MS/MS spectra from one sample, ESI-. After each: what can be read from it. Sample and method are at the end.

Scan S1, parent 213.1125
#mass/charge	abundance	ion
169.1224	100	C10H17O2- (CO2 lost)
93.0331	65
159.8376	9
115.8457	9
Interpretation: Tentative composition C11H17O4-. This scan alone may not settle the call.

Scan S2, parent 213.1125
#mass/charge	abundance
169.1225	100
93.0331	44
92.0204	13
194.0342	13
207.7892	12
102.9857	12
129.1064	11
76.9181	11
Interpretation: Tentative composition C11H17O4-. This scan alone may not settle the call.

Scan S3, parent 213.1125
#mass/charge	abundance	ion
169.1228	100	C10H17O2- (CO2 lost)
93.0329	42
65.9679	12
150.0229	11
Interpretation: Tentative composition C11H17O4-.

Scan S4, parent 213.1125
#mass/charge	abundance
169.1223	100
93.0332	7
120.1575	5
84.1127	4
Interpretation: Tentative composition C11H17O4-. This scan alone may not settle the call.

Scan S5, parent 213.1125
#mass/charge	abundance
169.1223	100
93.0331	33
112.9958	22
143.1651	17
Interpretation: Tentative composition C11H17O4-. This scan alone may not settle the call.

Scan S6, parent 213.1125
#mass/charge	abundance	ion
169.1224	100	C10H17O2- (CO2 lost)
93.0325	9
141.9888	7
201.0680	6
201.0419	5
Interpretation: Tentative composition C11H17O4-. This scan alone may not settle the call.

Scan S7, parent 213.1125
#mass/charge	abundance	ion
169.1226	100	C10H17O2- (CO2 lost)
93.0329	41
107.0485	39
75.0679	11
Interpretation: Tentative composition C11H17O4-. This scan alone may not settle the call.

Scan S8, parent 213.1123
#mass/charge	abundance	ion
169.1225	100	C10H17O2- (CO2 lost)
107.0488	6
59.0125	5
134.0249	5
Interpretation: Tentative composition C11H17O4-. This scan alone may not settle the call.

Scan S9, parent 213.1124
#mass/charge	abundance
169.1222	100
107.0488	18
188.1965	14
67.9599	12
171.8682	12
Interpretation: Tentative composition C11H17O4-. This scan alone may not settle the call.

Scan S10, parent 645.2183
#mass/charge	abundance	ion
351.0875	100	C20H15O6-
323.0924	60	C19H15O5-
352.0928	28
217.0493	20
366.1100	16	C21H18O6-•
323.0543	14
311.0562	13	C17H11O6-
308.0326	7
219.2685	6
295.0611	6	C17H11O5-
309.1145	5
367.1190	5	C21H19O6-
296.0316	4
240.0251	4
212.7501	4
280.0368	3
383.1714	3
273.1086	3
Interpretation: Tentatively Sagittatoside B, COc1ccc(-c2oc3c(CC=C(C)C)c(O)cc(O)c3c(=O)c2OC2OC(C)C(O)C(O)C2OC2OCC(O)C(O)C2O)cc1 or a related isomer (C32H38O14, [M-H]-). Likely class: Flavonoids.
Chance of each structure for C32H38O14 [M-H]-: Sagittatoside B, COc1ccc(-c2oc3c(CC=C(C)C)c(O)cc(O)c3c(=O)c2OC2OC(C)C(O)C(O)C2OC2OCC(O)C(O)C2O)cc1, p=0.26 | none of these, p=0.74

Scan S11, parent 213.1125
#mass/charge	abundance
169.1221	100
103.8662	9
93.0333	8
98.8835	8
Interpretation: Tentative composition C11H17O4-. This scan alone may not settle the call.

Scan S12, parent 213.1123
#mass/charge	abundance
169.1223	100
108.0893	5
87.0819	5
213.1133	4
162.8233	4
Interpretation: Tentative composition C11H17O4-. This scan alone may not settle the call.

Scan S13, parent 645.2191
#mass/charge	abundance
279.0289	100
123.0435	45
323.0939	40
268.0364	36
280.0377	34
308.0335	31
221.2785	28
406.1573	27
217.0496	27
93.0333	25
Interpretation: C32H37O14-; most likely C32H38O14 as [M-H]-. No structure assigned.

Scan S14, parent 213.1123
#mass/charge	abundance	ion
169.1227	100	C10H17O2- (CO2 lost)
122.0764	5
172.7908	5
Interpretation: Tentative composition C11H17O4-.

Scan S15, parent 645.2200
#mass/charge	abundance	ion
351.0873	100	C20H15O6-
323.0925	61	C19H15O5-
352.0980	16
541.8562	13
459.2080	13
174.8280	12
Interpretation: Tentatively Sagittatoside B, COc1ccc(-c2oc3c(CC=C(C)C)c(O)cc(O)c3c(=O)c2OC2OC(C)C(O)C(O)C2OC2OCC(O)C(O)C2O)cc1 or a related isomer (C32H38O14, [M-H]-). Likely class: Flavonoids.
Chance of each structure for C32H38O14 [M-H]-: Sagittatoside B, COc1ccc(-c2oc3c(CC=C(C)C)c(O)cc(O)c3c(=O)c2OC2OC(C)C(O)C(O)C2OC2OCC(O)C(O)C2O)cc1, p=0.15 | CC(C)=CCc1c(OC2OC(C)C(O)C(O)C2O)cc(O)c2c(=O)c(OC3OC(C)C(O)C(O)C3O)c(-c3ccc(O)cc3)oc12, p=0.06 | none of these, p=0.79

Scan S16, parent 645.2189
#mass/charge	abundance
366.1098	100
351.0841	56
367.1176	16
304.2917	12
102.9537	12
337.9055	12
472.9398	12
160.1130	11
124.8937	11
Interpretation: C32H37O14-; most likely C32H38O14 as [M-H]-. No structure assigned.

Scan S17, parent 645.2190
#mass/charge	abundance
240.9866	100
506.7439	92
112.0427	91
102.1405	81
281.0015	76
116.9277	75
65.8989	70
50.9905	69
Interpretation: Ion formula C32H37O14-; adduct and structure open. This scan alone may not settle the call. Much of the strong signal is not assigned to this ion.

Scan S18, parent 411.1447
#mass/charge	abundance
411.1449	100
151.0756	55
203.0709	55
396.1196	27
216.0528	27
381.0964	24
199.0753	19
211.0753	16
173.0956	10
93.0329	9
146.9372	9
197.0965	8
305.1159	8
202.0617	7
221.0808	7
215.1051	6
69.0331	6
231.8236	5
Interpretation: C23H23O7-; most likely C23H24O7 as [M-H]-. No structure assigned.

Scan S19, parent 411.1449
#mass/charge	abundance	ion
203.0703	100
151.0755	53	C9H11O2-
177.0187	46	C9H5O4-
381.0971	31	C21H17O7- (C2H6 lost)
221.0814	21	C12H13O4-
197.0965	21	C14H13O-
93.0329	12
159.0803	11
102.9473	11
199.0762	10	C13H11O2-
146.9382	8
411.1431	8	C23H23O7- (precursor)
145.0645	8
211.0758	7	C14H11O2-
155.0853	7
69.0333	7
337.1115	7
201.0533	7
Interpretation: C23H23O7-; most likely C23H24O7 as [M-H]-. No structure assigned. Likely class: Isoflavonoids.
Chance of each structure for C23H24O7 [M-H]-: COc1cc2c(cc1OC)C1C(=O)c3ccc(O)c(CC=C(C)C)c3OC1C(O)O2 (in silico), p=0.12 | none of these, p=0.88

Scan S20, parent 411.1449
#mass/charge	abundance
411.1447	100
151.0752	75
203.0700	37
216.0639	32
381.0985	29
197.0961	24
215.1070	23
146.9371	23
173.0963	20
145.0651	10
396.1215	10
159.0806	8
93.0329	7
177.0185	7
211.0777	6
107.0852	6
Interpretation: C23H23O7-; most likely C23H24O7 as [M-H]-. No structure assigned.

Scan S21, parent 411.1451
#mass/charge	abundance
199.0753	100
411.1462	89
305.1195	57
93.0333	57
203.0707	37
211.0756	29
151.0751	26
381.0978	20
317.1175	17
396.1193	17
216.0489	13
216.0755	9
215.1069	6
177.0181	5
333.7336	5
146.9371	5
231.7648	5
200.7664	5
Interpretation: Tentative composition C23H23O7-.

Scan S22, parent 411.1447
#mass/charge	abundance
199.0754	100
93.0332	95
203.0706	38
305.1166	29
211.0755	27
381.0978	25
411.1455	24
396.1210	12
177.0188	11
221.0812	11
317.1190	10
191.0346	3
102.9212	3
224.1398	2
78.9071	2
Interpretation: Tentative composition C23H23O7-.

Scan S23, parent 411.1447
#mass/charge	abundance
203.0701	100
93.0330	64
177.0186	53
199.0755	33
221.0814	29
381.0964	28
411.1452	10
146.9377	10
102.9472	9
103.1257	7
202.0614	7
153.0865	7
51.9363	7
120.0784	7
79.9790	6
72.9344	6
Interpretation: C23H23O7-; most likely C23H24O7 as [M-H]-. No structure assigned.

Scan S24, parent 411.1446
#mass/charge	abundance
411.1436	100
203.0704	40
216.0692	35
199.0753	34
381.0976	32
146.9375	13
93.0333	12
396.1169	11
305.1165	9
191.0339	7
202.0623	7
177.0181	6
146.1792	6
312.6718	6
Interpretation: Tentative composition C23H23O7-.

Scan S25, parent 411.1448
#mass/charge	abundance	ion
411.1450	100	C23H23O7- (precursor)
203.0706	44	C12H11O3-
216.0718	32
396.1226	30	C22H20O7-•
381.0985	29	C21H17O7- (C2H6 lost)
146.9372	12
102.9472	8
216.0461	8
199.0753	7
325.8317	7
211.0747	7
305.1165	6
170.1369	6
58.0021	5
Interpretation: Tentative composition C23H23O7-.
